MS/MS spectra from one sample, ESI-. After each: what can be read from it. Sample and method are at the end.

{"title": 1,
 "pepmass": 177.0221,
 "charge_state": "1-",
 "ms2": [[51.961, 3], [59.013, 13, "C2H3O2- loss of C4H6O2S"], [71.013, 10, "C3H3O2- loss of C3H6O2S"], [72.992, 97, "C2HO3- loss of C4H8OS"], [75.008, 46, "C2H3O3- loss of C4H6OS"], [78.918, 7], [83.013, 6, "C4H3O2- loss of C2H6O2S"], [85.029, 27, "C4H5O2- loss of C2H4O2S"], [89.024, 5, "C3H5O3- loss of C3H4OS"], [92.995, 12], [99.008, 6, "C4H3O3- loss of C2H6OS"], [99.998, 10], [111.008, 3], [113.002, 5], [115.021, 3], [129.019, 10, "C5H5O4- loss of CH4S"], [159.012, 5, "C6H7O3S- loss of H2O"], [177.022, 100, "C6H9O4S- precursor"]]}
Call: [M-H]- of C6H10O4S; best candidate, uncertain: 2,3-dihydroxy-5-methylthio-4-pentenoic acid, CSC=CC(O)C(O)C(=O)O. Observed at 81 s. Collision energy 57.
Candidates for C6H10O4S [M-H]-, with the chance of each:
  2,3-dihydroxy-5-methylthio-4-pentenoic acid, CSC=CC(O)C(O)C(=O)O: 0.53
  3-hydroxy-5-methylsulfanyloxolane-2-carboxylic acid, CSC1CC(O)C(C(=O)O)O1: 0.04
  something else: 0.43

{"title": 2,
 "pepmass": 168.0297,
 "ms2": [[66.034, 87, "C4H4N- loss of C3H2O4"], [67.018, 69, "C4H3O- loss of C3H3NO3"], [67.037, 83], [74.024, 27], [81.105, 17], [100.003, 32, "C3H2NO3- loss of C4H4O"], [108.045, 26], [124.039, 45, "C6H6NO2- loss of CO2"], [124.059, 95], [146.086, 17], [168.030, 100, "C7H6NO4- precursor"]]}
Call: The ion is C7H6NO4-. Observed at 82 s. Collision energy 57.

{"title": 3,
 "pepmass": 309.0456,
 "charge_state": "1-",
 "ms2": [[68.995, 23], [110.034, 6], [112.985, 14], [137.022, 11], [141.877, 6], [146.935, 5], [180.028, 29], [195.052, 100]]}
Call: The ion is C9H8F3N4O5-. Another ion of the same compound would help confirm this. Observed at 82 s. Collision energy 57.

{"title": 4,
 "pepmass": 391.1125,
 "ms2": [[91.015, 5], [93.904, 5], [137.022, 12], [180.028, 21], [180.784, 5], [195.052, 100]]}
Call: The ion at 195.052 would be the monomer if this is a proton-bound dimer. Formula candidates: C18H19N2O8- 0.14. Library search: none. Observed at 82 s. Collision energy 57.

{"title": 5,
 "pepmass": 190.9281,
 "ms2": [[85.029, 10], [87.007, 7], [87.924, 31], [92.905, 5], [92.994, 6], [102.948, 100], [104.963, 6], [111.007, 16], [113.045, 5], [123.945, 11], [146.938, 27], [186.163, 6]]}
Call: Likely inorganic or metal-containing ion. Observed at 82 s. Collision energy 57.

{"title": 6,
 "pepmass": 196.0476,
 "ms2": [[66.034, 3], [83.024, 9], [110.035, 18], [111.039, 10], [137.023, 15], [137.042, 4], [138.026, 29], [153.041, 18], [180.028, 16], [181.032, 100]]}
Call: No formula scored well. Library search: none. The spectrum may be mixed. Observed at 83 s. Collision energy 57.

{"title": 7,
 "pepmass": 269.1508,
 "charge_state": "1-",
 "ms2": [[119.846, 10], [127.051, 29, "C5H7N2O2- loss of C8H14O2"], [129.975, 10], [140.107, 11, "C8H14NO- loss of C5H7NO3"], [145.061, 57, "C5H9N2O3- loss of C8H12O"], [207.149, 11, "C12H19N2O- loss of CH2O3"], [209.249, 11], [259.852, 11], [269.151, 100, "C13H21N2O4- precursor"]]}
Call: Likely formula C13H22N2O4 ([M-H]-, ion C13H21N2O4-). This scan alone may not settle the call. Observed at 84 s. Collision energy 57.

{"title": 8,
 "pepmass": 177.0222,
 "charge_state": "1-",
 "ms2": [[53.974, 7], [59.013, 8, "C2H3O2- loss of C4H6O2S"], [71.013, 12, "C3H3O2- loss of C3H6O2S"], [72.992, 82, "C2HO3- loss of C4H8OS"], [75.008, 47, "C2H3O3- loss of C4H6OS"], [78.918, 18], [83.013, 13, "C4H3O2- loss of C2H6O2S"], [85.028, 27, "C4H5O2- loss of C2H4O2S"], [92.995, 35], [99.998, 10], [104.932, 7], [104.987, 6], [177.022, 100, "C6H9O4S- precursor"]]}
Call: [M-H]- of C6H10O4S; best candidate, uncertain: 2,3-dihydroxy-5-methylthio-4-pentenoic acid, CSC=CC(O)C(O)C(=O)O. Observed at 85 s. Collision energy 57.
Candidates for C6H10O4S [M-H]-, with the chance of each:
  2,3-dihydroxy-5-methylthio-4-pentenoic acid, CSC=CC(O)C(O)C(=O)O: 0.60
  something else: 0.40

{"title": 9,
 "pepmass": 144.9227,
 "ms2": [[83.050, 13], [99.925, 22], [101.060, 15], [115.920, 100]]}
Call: Likely inorganic or metal-containing ion. This scan alone may not settle the call. The spectrum may be mixed. Observed at 85 s. Collision energy 57.

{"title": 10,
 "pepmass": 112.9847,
 "ms2": [[68.995, 100, "CF3- loss of CO2"], [112.985, 4, "C2F3O2- precursor"]]}
Call: Likely Trifluoroacetic acid, O=C(O)C(F)(F)F (C2HF3O2, [M-H]-). This scan alone may not settle the call. Observed at 86 s. Collision energy 57.
Candidates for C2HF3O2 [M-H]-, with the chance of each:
  Trifluoroacetic acid, O=C(O)C(F)(F)F: 0.77
  something else: 0.23

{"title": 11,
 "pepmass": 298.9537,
 "ms2": [[124.015, 69], [139.039, 48, "C7H7O3- loss of O6S2"], [182.032, 30], [218.996, 100, "C7H7O6S- loss of SO3"]]}
Call: Ion formula probably C7H7O9S2-. Observed at 86 s. Collision energy 57.

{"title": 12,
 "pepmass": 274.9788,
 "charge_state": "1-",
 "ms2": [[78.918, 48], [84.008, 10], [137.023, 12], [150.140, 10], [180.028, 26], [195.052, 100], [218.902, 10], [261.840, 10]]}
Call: Formula candidates: C7H8BrN4O3- 0.08. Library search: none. Observed at 86 s. Collision energy 57.

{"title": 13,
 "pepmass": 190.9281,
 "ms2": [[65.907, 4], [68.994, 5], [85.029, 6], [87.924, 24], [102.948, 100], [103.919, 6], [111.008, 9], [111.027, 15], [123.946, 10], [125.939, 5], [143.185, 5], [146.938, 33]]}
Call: Likely inorganic or metal-containing ion. Observed at 87 s. Collision energy 57.

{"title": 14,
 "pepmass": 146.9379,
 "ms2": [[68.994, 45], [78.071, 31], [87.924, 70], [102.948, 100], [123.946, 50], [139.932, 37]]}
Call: Probably not a sample metabolite as such: iron adduct ion, FeC2H3O4-. Observed at 87 s. Collision energy 57.

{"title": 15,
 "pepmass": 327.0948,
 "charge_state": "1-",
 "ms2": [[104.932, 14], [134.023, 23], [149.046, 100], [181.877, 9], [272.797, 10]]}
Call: Formula candidates: C12H15N4O7- 0.20. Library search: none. Observed at 87 s. Collision energy 57.

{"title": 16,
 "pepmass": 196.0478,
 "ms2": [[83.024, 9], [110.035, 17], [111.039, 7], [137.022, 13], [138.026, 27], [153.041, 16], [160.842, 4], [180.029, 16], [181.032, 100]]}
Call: No formula scored well. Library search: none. The spectrum may be mixed. Observed at 88 s. Collision energy 57.

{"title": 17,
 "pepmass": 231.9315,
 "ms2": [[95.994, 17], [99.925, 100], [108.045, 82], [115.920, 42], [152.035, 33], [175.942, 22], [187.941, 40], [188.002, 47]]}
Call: Likely inorganic or metal-containing ion. This scan alone may not settle the call. Observed at 88 s. Collision energy 57.

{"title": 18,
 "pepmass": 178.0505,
 "ms2": [[56.996, 25, "C2HO2- loss of C7H7NO"], [118.943, 24], [134.061, 96, "C8H8NO- loss of CO2"], [178.051, 100, "C9H8NO3- precursor"]]}
Call: Likely formula C9H9NO3 ([M-H]-, ion C9H8NO3-). Observed at 89 s. Collision energy 57.
Candidates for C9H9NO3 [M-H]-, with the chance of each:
  4-Acetamidobenzoic acid, CC(=O)Nc1ccc(C(=O)O)cc1: 0.32
  Hippuric acid, O=C(O)CNC(=O)c1ccccc1: 0.04
  something else: 0.64

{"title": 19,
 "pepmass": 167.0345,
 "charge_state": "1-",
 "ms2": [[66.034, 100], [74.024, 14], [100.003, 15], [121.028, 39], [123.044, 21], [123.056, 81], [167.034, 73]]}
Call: Ion formula probably C8H7O4-. Much of the strong signal is not assigned to this ion. Observed at 89 s. Collision energy 57.

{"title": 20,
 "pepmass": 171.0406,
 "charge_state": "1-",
 "ms2": [[70.972, 4], [74.912, 4], [83.067, 4], [86.948, 4], [92.995, 4], [100.040, 100, "C4H6NO2- loss of C2HNO2"], [115.086, 4], [126.016, 4], [127.050, 13, "C5H7N2O2- loss of CO2"], [127.076, 5], [128.034, 8, "C5H6NO3- loss of HNCO"], [167.825, 4]]}
Call: The ion is C6H7N2O4-. This scan alone may not settle the call. Observed at 89 s. Collision energy 57.

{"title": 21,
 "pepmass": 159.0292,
 "ms2": [[59.013, 55, "C2H3O2- loss of C4H4O3"], [61.072, 22], [78.882, 23], [85.028, 24, "C4H5O2- loss of C2H2O3"], [115.039, 96, "C5H7O3- loss of CO2"], [116.071, 100], [159.029, 95, "C6H7O5- precursor"]]}
Call: The ion is C6H7O5-. Observed at 89 s. Collision energy 57.

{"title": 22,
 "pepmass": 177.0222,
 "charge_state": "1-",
 "ms2": [[72.992, 92, "C2HO3- loss of C4H8OS"], [75.008, 39, "C2H3O3- loss of C4H6OS"], [78.918, 8], [85.029, 20, "C4H5O2- loss of C2H4O2S"], [92.995, 48], [99.998, 9], [113.001, 20], [177.022, 100, "C6H9O4S- precursor"]]}
Call: [M-H]- of C6H10O4S; best candidate, uncertain: 2,3-dihydroxy-5-methylthio-4-pentenoic acid, CSC=CC(O)C(O)C(=O)O. Observed at 90 s. Collision energy 57.
Candidates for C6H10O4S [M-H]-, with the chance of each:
  2,3-dihydroxy-5-methylthio-4-pentenoic acid, CSC=CC(O)C(O)C(=O)O: 0.62
  something else: 0.38

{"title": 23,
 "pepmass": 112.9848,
 "ms2": [[68.995, 100, "CF3- loss of CO2"], [112.985, 5, "C2F3O2- precursor"]]}
Call: Likely Trifluoroacetic acid, O=C(O)C(F)(F)F (C2HF3O2, [M-H]-). This scan alone may not settle the call. Observed at 90 s. Collision energy 57.
Candidates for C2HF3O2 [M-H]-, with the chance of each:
  Trifluoroacetic acid, O=C(O)C(F)(F)F: 0.77
  something else: 0.23

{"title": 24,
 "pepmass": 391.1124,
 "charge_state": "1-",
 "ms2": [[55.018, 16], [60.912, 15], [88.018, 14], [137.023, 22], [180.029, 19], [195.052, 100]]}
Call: The ion at 195.052 would be the monomer if this is a proton-bound dimer. Formula candidates: C18H19N2O8- 0.19; C11H24N2O11P- 0.11. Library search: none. Observed at 90 s. Collision energy 57.

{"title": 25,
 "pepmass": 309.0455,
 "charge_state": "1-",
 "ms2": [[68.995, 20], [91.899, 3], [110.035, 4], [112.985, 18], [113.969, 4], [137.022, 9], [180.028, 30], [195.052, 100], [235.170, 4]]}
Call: The ion is C9H8F3N4O5-. Another ion of the same compound would help confirm this. Observed at 91 s. Collision energy 57.

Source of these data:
MS platform: Thermo Q Exactive HF hybrid Orbitrap
Preparation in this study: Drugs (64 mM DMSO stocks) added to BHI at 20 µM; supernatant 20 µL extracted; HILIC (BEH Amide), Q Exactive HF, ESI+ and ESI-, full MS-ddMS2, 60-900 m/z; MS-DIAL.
Material: bacterial growth medium
Run type: medium control
Medium: Brain Heart Infusion
Run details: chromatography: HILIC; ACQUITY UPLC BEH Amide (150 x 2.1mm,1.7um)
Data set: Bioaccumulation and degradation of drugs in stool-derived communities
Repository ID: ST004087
